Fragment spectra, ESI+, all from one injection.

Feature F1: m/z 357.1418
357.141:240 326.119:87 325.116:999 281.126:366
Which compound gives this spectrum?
C17H22N2NaO5+; most likely C17H22N2O5 as [M+Na]+. No structure assigned. Likely class: Carboxylic acids and derivatives. Confidence 0.80. RT 3.6 min.
Assigned peaks: m/z 281.126 C15H18N2NaO2+; m/z 325.116 C16H18N2NaO4+; m/z 357.141 C17H22N2NaO5+ (precursor)

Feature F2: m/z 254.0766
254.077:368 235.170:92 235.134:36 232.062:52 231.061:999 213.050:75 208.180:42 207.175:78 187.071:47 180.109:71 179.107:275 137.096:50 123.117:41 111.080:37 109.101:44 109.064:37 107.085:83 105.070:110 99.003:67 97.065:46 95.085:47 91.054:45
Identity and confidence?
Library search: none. No formula scored well. RT 3.6 min.

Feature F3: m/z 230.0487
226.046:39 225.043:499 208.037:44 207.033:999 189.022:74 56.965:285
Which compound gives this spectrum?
Reads as siloxane background ion. Confidence 0.95. RT 3.6 min.

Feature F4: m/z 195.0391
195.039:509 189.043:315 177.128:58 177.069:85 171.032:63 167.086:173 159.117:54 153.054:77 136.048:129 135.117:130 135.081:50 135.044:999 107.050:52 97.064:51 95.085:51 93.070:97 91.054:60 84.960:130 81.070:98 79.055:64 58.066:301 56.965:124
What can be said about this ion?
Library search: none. No formula scored well. RT 3.6 min.

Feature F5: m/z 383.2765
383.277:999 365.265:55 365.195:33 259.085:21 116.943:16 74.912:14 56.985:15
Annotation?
C20H40NaO5+; most likely C20H40O5 as [M+Na]+. No structure assigned. RT 3.6 min.

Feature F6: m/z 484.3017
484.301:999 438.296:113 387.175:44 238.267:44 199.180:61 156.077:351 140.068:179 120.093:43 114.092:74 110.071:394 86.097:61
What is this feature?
C24H42N3O7+; most likely C24H41N3O7 as [M+H]+. No structure assigned. Likely class: Carboxylic acids and derivatives. Confidence 0.78. RT 3.6 min.
Structure candidates for C24H41N3O7 [M+H]+, most likely first: CC(CCCCCCCCCC(=O)NC(Cc1cnc[nH]1)C(=O)O)OC1OC(C)C(O)CC1O (in silico) (0.11); not listed (0.89)
Assigned peaks: m/z 86.097 C5H12N+; m/z 110.071 C5H8N3+; m/z 114.092 C6H12NO+; m/z 120.093 C9H12+•; m/z 156.077 C6H10N3O2+; m/z 199.180 C11H23N2O+; m/z 438.296 C23H40N3O5+; m/z 484.301 C24H42N3O7+ (precursor)

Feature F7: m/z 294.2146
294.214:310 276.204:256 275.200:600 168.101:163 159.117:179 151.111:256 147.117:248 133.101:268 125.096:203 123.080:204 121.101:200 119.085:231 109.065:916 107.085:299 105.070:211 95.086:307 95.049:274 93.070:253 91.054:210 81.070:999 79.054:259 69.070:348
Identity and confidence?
The ion is C18H29O3+. The selected precursor is its M+1 isotope peak. Confidence 0.96. RT 3.7 min.

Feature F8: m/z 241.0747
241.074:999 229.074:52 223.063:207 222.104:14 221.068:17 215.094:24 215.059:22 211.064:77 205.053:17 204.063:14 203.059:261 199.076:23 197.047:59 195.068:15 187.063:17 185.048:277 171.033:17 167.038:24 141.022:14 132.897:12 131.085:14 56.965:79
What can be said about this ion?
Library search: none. No formula scored well. Neutral losses: H2O to 223.063, CH2O to 211.064. By mass alone: 131.085 C10H11+. RT 3.7 min.

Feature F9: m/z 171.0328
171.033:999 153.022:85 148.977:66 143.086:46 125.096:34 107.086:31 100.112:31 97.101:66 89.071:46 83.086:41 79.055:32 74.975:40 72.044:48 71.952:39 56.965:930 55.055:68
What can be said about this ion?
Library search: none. No formula scored well. By mass alone: 55.055 C4H7+. RT 3.7 min.

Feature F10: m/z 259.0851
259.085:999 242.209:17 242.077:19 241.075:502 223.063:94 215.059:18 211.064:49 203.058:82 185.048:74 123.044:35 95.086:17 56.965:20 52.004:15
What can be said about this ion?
Reads as metal adduct ion. Confidence 0.90. RT 3.7 min.

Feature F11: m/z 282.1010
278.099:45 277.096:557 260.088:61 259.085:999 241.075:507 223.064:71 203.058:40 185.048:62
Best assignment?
Reads as metal adduct ion. Confidence 0.75. RT 3.7 min.

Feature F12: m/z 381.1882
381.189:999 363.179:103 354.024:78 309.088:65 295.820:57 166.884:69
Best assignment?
Best ion formula, uncertain: C18H30NaO7+. A better scan would help confirm this. RT 3.7 min.

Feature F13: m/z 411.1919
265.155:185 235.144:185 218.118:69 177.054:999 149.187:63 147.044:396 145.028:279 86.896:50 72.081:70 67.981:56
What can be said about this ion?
Likely COc1cc(C=CC(=O)NCCCCNC(=O)C=Cc2ccc(O)cc2)ccc1O (C23H26N2O5, [M+H]+). Likely class: Cinnamic acids and derivatives. Confidence 0.72. RT 3.7 min.
Structure candidates for C23H26N2O5 [M+H]+, most likely first: COc1cc(C=CC(=O)NCCCCNC(=O)C=Cc2ccc(O)cc2)ccc1O (0.72); Coumaroyl feruloylputrescine, COc1cc(C=CC(=O)N(CCCCN)C(=O)C=Cc2ccc(O)cc2)ccc1O (0.04); not listed (0.24)
Assigned peaks: m/z 72.081 C4H10N+; m/z 145.028 C9H5O2+; m/z 147.044 C9H7O2+ coumaroyl acylium; m/z 177.054 C10H9O3+ feruloyl acylium; m/z 218.118 C13H16NO2+; m/z 235.144 C13H19N2O2+; m/z 265.155 C14H21N2O3+

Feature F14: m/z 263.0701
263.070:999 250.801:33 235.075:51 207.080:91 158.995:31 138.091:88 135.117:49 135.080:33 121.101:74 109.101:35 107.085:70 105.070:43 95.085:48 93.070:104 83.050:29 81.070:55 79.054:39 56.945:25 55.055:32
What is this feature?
Best ion formula, uncertain: C17H11O3+. A better scan would help confirm this. RT 3.7 min.

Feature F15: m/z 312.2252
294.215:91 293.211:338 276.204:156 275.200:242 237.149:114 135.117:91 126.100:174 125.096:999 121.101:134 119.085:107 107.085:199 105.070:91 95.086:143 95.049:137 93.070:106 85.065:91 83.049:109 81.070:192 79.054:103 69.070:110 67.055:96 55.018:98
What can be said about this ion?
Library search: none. No formula scored well. Neutral losses: 2 H2O to 276.204. By mass alone: 107.085 C8H11+, 105.070 C8H9+, 95.086 C7H11+, 95.049 C6H7O+, 93.070 C7H9+, 85.065 C5H9O+, 83.049 C5H7O+, 81.070 C6H9+, 79.054 C6H7+, 69.070 C5H9+, 67.055 C5H7+, 55.018 C3H3O+. RT 3.7 min.

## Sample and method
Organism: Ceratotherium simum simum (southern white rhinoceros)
Mass spectrometer: Q Exactive
This injection: health: healthy; material: feces; extract: methanol-water (1:1); latitude and longitude as deposited: 32.88 N, 117.23 W; sex: female; method: C18 reverse phase, positive ESI, Q Exactive; setting: zoo
Data set: SD Zoo - Rhino fecal samples 2019
